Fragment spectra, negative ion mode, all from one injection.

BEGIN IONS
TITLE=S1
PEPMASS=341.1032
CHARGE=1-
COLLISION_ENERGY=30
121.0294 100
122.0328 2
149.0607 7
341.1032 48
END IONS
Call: C19H17O6-; most likely C19H18O6 as [M-H]-. No structure assigned. Estimated probability 0.85. Eluted at 12.8 min.
Fragment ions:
  121.0294: C7H5O2-
  149.0607: C9H9O2-
  341.1032: precursor

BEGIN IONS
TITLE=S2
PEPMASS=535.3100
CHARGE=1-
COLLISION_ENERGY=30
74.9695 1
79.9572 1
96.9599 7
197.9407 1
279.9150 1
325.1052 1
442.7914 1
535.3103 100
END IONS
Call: Best ion formula, uncertain: C30H47O6S-. Estimated probability 0.57. Eluted at 12.8 min.
Fragment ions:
  96.9599: HO4S-
  535.3103: precursor
Ranked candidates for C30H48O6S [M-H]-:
  CC(C)=CC(=O)CC(C)C1CCC2(C)C3CCC4C(C)(CO)C(OS(=O)(=O)O)CCC45CC35CCC12C, p=0.30
  CC(C)=CC(=O)CC(C)C1CCC2(C)C3CCC4C(C)(COS(=O)(=O)O)C(O)CCC45CC35CCC12C, p=0.05
  not listed, p=0.65

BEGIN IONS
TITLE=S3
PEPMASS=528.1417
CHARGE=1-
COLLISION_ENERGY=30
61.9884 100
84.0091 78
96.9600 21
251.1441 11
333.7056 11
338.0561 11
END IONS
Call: Not annotated. Eluted at 12.8 min.

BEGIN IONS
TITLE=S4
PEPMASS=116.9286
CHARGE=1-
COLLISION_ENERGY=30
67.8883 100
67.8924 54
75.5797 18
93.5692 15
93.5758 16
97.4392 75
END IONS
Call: Likely inorganic or metal-containing ion. Estimated probability 0.80. Eluted at 12.7 min.

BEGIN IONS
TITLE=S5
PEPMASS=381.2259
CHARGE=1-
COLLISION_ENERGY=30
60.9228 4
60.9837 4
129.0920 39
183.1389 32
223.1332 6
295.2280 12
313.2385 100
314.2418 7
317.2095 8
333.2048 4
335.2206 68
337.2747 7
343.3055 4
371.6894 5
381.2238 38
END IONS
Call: Best ion formula, uncertain: C19H34NaO6-. Class: Fatty Acyls. This ion alone may not settle the call. Estimated probability 0.89. Eluted at 12.8 min.
Fragment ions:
  129.0920: C7H13O2-
  183.1389: C11H19O2-
  223.1332: C13H19O3-
  295.2280: C18H31O3- (CH3NaO3 lost)
  313.2385: C18H33O4- (CHNaO2 lost)
  317.2095: C18H30NaO3- (CH2O2 + H2O lost)
  333.2048: C18H30NaO4- (CH4O2 lost)
  335.2206: C18H32NaO4- (CH2O2 lost)
  381.2238: precursor

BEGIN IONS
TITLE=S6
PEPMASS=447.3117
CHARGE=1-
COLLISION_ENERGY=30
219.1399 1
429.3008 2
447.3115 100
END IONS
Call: C27H43O5-; most likely C27H44O5 as [M-H]-. No structure assigned. Class: Steroids and steroid derivatives. This scan alone may not settle the call. Estimated probability 0.72. Eluted at 12.8 min.
Fragment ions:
  429.3008: C27H41O4- (H2O lost)
  447.3115: precursor
Ranked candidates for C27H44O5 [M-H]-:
  CC(C)CCCC(C)C1CCC2(O)C3=CC(=O)C4(O)CC(O)C(O)CC4(C)C3CCC12C, p=0.21
  CC(CCC(O)C(C)(C)O)C1CCC2C3C(O)CC4=CC(=O)CCC4(C)C3CC(O)C12C, p=0.06
  CC(C)=CCC(O)C(C)C1CCC2(O)C3=CC(O)C4CC(O)C(O)CC4(C)C3CCC12C, p=0.06
  C=C(C)CCC(O)C(C)C1CCC2(O)C3=CC(O)C4CC(O)C(O)CC4(C)C3CCC12C, p=0.06
  not listed, p=0.61

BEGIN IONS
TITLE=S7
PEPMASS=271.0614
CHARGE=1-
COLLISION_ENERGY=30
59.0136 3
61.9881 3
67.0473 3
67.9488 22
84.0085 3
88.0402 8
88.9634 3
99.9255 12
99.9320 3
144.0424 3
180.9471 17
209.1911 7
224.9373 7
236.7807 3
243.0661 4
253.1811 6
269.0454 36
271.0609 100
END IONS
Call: C15H11O5-; most likely C15H12O5 as [M-H]-. No structure assigned. Eluted at 12.8 min.

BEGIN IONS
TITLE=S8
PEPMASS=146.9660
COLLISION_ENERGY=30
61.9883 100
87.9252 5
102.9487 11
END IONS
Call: Likely inorganic or metal-containing ion. This scan alone may not settle the call. Estimated probability 0.78. Eluted at 12.6 min.

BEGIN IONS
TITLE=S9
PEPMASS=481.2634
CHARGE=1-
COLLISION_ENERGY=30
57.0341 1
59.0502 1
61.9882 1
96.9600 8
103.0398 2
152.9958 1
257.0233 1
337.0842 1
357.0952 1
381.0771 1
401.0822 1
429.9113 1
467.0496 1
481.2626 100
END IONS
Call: Best ion formula, uncertain: C26H41O6S-. Estimated probability 0.81. Eluted at 12.7 min.
Fragment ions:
  57.0341: C3H5O-
  59.0502: C3H7O-
  96.9600: HO4S-
  103.0398: C4H7O3-
  481.2626: precursor

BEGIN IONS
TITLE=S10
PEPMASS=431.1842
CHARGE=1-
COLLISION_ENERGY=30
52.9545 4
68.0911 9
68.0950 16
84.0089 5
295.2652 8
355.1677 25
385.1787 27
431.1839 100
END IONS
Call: Precursor loses CH2O2 to 385.1787. Eluted at 12.7 min.

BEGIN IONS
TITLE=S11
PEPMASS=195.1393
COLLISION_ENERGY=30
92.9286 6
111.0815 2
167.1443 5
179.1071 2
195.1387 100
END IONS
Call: C12H19O2-; most likely C12H20O2 as [M-H]-. No structure assigned. Estimated probability 0.99. Eluted at 12.7 min.
Fragment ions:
  111.0815: C7H11O- (C5H8O lost)
  167.1443: C11H19O- (CO lost)
  179.1071: C11H15O2- (CH4 lost)
  195.1387: precursor

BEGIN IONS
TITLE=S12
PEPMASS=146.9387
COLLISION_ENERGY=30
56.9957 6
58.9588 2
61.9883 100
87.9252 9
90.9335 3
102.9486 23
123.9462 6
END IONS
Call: Likely inorganic or metal-containing ion. This scan alone may not settle the call. Estimated probability 0.78. The spectrum may be mixed. Eluted at 12.7 min.

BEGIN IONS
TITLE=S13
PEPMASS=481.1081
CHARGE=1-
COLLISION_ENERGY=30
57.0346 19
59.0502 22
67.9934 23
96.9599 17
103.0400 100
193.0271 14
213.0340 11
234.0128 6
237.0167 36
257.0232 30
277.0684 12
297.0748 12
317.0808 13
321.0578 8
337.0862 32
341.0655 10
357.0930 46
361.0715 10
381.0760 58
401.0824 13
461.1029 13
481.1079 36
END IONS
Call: Candidate ion formulas, none certain: C27H20F3O3S- (score 0.24, explains 91%). Eluted at 12.6 min.

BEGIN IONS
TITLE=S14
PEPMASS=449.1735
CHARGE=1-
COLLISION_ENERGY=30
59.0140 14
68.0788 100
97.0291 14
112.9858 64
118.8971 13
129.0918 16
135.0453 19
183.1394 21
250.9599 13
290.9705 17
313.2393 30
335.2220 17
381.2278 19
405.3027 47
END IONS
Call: Unassigned. Eluted at 12.7 min.

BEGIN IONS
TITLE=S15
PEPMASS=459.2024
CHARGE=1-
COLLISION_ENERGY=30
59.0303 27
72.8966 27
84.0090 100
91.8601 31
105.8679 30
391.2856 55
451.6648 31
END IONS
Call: Best ion formula, uncertain: C25H31O8-. This scan alone may not settle the call. Some main peaks are unassigned, so the spectrum may be mixed. Eluted at 12.7 min.

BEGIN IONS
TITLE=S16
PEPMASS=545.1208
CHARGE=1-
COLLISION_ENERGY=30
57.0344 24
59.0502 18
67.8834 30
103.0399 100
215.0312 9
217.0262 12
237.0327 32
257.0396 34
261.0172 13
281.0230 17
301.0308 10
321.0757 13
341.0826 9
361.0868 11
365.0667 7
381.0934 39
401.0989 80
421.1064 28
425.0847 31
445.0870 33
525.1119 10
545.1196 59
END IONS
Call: No annotation. Eluted at 12.8 min.

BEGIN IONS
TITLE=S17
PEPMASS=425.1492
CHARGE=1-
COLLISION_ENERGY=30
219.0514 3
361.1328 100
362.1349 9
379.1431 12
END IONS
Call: Precursor loses CH2O2 to 379.1431, CH2O2 + H2O to 361.1328. Eluted at 12.7 min.

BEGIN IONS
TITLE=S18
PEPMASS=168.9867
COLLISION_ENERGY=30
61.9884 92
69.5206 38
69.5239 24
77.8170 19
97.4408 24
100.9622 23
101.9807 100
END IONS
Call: Likely inorganic or metal-containing ion. This scan alone may not settle the call. Estimated probability 0.78. Eluted at 12.7 min.

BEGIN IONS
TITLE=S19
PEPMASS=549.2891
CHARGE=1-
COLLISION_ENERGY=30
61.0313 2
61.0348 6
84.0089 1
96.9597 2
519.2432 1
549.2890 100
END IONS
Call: Best ion formula, uncertain: C30H45O7S-. Eluted at 12.8 min.

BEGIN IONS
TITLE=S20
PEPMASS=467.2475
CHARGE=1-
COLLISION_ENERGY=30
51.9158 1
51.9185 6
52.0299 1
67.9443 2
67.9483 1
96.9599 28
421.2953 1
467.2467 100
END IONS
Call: C25H39O6S-; most likely C25H40O6S as [M-H]-. No structure assigned. Estimated probability 0.83. Eluted at 12.6 min.
Fragment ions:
  96.9599: HO4S-
  467.2467: precursor
Ranked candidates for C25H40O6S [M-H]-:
  halisulfate 9, CC1CCC2C(=CCCC2(C)C)C1(C)CCC(CCCC1=CC(=O)OC1)COS(=O)(=O)O, p=0.43
  CC1CCC2C(=CCCC2(C)C)C1(C)CCC(CCCC1=CCOC1=O)COS(=O)(=O)O, p=0.06
  not listed, p=0.51

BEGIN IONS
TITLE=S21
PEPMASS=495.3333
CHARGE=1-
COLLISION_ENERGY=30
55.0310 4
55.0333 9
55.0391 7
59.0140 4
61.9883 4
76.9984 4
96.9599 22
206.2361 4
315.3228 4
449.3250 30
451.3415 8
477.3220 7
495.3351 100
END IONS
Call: Best ion formula, uncertain: C28H47O7-. This scan alone may not settle the call. Eluted at 12.8 min.

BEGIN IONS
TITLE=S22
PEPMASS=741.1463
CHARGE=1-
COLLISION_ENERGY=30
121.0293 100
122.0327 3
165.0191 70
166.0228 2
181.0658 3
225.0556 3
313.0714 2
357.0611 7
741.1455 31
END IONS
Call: [M-H]- of C38H30O16; best candidate, uncertain: O=C(O)c1ccc(C(=O)OCCOC(=O)c2ccc(C(=O)OCCOC(=O)c3ccc(C(=O)OCCOC(=O)c4ccc(C(=O)O)cc4)cc3)cc2)cc1. Estimated probability 0.56. Eluted at 12.8 min.
Fragment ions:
  121.0293: C7H5O2-
  165.0191: C8H5O4-
  357.0611: C18H13O8-
  741.1455: precursor
Ranked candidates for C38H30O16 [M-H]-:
  O=C(O)c1ccc(C(=O)OCCOC(=O)c2ccc(C(=O)OCCOC(=O)c3ccc(C(=O)OCCOC(=O)c4ccc(C(=O)O)cc4)cc3)cc2)cc1, p=0.56
  O=C(O)c1cccc(C(=O)OCCOC(=O)c2cccc(C(=O)OCCOC(=O)c3cccc(C(=O)OCCOC(=O)c4cccc(C(=O)O)c4)c3)c2)c1 (in silico), p=0.03
  not listed, p=0.41

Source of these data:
Instrument: Thermo Scientific Q Exactive Plus
Accession: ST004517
